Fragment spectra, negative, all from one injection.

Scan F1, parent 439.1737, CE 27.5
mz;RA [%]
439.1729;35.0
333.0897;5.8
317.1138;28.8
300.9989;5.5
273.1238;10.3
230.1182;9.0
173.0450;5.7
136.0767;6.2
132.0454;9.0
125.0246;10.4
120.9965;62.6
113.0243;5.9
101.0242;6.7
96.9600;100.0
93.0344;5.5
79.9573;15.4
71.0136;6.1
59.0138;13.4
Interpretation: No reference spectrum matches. Tentative formulas, best first: C21H31N2O4S2- (87% of fragment height). Fragments with one fitting formula: 125.0246 C6H5O3-, 113.0243 C5H5O3-, 101.0242 C4H5O3-, 71.0136 C3H3O2-, 59.0138 C2H3O2-.

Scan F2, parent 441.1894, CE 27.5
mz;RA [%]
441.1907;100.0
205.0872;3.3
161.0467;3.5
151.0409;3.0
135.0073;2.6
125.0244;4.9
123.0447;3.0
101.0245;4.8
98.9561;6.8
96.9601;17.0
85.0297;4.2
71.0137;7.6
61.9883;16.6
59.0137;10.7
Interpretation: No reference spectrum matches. Tentative formulas, best first: C21H33N2O4S2- (81% of fragment height). Fragments with one fitting formula: 125.0244 C6H5O3-, 101.0245 C4H5O3-, 85.0297 C4H5O2-, 71.0137 C3H3O2-, 59.0137 C2H3O2-.

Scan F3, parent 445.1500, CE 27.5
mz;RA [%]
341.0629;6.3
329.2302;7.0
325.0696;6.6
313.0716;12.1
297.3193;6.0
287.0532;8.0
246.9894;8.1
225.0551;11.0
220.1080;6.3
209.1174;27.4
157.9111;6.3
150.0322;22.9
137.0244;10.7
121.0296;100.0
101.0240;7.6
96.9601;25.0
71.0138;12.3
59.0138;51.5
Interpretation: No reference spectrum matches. No confident formula. Fragments with one fitting formula: 71.0138 C3H3O2-, 59.0138 C2H3O2-.

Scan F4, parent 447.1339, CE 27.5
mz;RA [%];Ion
447.1339;100.0;C19H29O8P2- precursor
431.1018;2.2;
417.1227;0.8;
387.2033;0.5;
205.1594;1.3;
179.0114;2.3;C5H8O5P-
158.9251;1.8;
149.0008;16.8;C4H6O4P-
96.9695;2.2;H2O4P-
89.0246;0.5;
78.9590;36.3;O3P-
62.9641;1.1;
59.0137;1.9;C2H3O2-
Interpretation: Tentative composition C19H29O8P2-. Estimated probability 0.57.
Structure candidates for C19H30O8P2 [M-H]-, most likely first: 47% CC(C)(C)c1ccc(OP2(=O)OCC3(COP(=O)(O)OC3)CO2)c(C(C)(C)C)c1; 53% something else

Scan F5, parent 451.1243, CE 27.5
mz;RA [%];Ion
415.1235;2.9;
290.0747;7.1;
289.0716;100.0;C15H13O6-
245.0816;15.2;C14H13O4-
205.0506;6.8;C11H9O4-
203.0713;10.6;C12H11O3-
188.0480;2.8;
187.0399;3.8;
179.0350;4.0;C9H7O4-
165.0192;3.4;
161.0607;3.6;
151.0401;7.6;C8H7O3-
149.0244;6.1;C8H5O3-
137.0243;7.7;C7H5O3-
125.0244;11.4;C6H5O3-
123.0452;9.5;C7H7O2-
109.0295;15.8;C6H5O2-
97.0296;4.0;C5H5O2-
Interpretation: Tentatively Catechin 7-O-glucopyranoside, OCC1OC(Oc2cc(O)c3c(c2)OC(c2ccc(O)c(O)c2)C(O)C3)C(O)C(O)C1O or a related isomer (C21H24O11, [M-H]-). Estimated probability 0.52.
Structure candidates for C21H24O11 [M-H]-, most likely first: 38% Catechin 7-O-glucopyranoside, OCC1OC(Oc2cc(O)c3c(c2)OC(c2ccc(O)c(O)c2)C(O)C3)C(O)C(O)C1O; 14% Catechin-5-O-glucoside, OCC1OC(Oc2cc(O)cc3c2CC(O)C(c2ccc(O)c(O)c2)O3)C(O)C(O)C1O; 48% something else

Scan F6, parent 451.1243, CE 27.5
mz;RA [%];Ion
451.1254;10.4;C21H23O11- precursor
415.1239;8.7;
290.0750;6.7;
289.0716;100.0;C15H13O6-
245.0816;18.1;C14H13O4-
205.0506;8.3;C11H9O4-
203.0713;13.5;C12H11O3-
187.0403;4.1;C11H7O3-
179.0350;5.8;C9H7O4-
165.0196;5.2;C8H5O4-
161.0608;5.0;C10H9O2-
151.0400;7.9;C8H7O3-
149.0243;5.3;C8H5O3-
137.0244;13.0;C7H5O3-
125.0244;17.9;C6H5O3-
123.0452;12.7;C7H7O2-
109.0295;20.3;C6H5O2-
97.0295;5.9;C5H5O2-
Interpretation: Tentatively Catechin 7-O-glucopyranoside, OCC1OC(Oc2cc(O)c3c(c2)OC(c2ccc(O)c(O)c2)C(O)C3)C(O)C(O)C1O or a related isomer (C21H24O11, [M-H]-). Class: Flavonoids. Estimated probability 0.52.
Structure candidates for C21H24O11 [M-H]-, most likely first: 38% Catechin 7-O-glucopyranoside, OCC1OC(Oc2cc(O)c3c(c2)OC(c2ccc(O)c(O)c2)C(O)C3)C(O)C(O)C1O; 14% Catechin-5-O-glucoside, OCC1OC(Oc2cc(O)cc3c2CC(O)C(c2ccc(O)c(O)c2)O3)C(O)C(O)C1O; 48% something else

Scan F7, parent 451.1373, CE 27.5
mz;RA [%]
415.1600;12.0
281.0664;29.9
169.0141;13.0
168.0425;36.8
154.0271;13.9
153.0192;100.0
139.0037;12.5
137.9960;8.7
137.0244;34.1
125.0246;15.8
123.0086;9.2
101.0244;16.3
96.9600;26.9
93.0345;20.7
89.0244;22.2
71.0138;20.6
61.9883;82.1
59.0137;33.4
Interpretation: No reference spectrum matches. No confident formula. Fragments with one fitting formula: 125.0246 C6H5O3-, 101.0244 C4H5O3-, 93.0345 C6H5O-, 89.0244 C3H5O3-, 71.0138 C3H3O2-, 59.0137 C2H3O2-.

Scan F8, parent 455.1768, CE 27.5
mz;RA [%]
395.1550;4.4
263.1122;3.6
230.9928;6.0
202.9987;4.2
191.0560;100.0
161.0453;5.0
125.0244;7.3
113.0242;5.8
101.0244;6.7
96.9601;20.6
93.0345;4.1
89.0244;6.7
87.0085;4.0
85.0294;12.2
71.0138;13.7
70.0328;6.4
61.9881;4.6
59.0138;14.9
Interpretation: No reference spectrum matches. No confident formula. Fragments with one fitting formula: 125.0244 C6H5O3-, 113.0242 C5H5O3-, 101.0244 C4H5O3-, 89.0244 C3H5O3-, 85.0294 C4H5O2-, 71.0138 C3H3O2-, 59.0138 C2H3O2-.

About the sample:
Source given for the study: Camellia sinensis
Mass spectrometer: Q Exactive
Dataset: Reference metabolome of Camellia sinensis, several tissues, redundant spectra removed
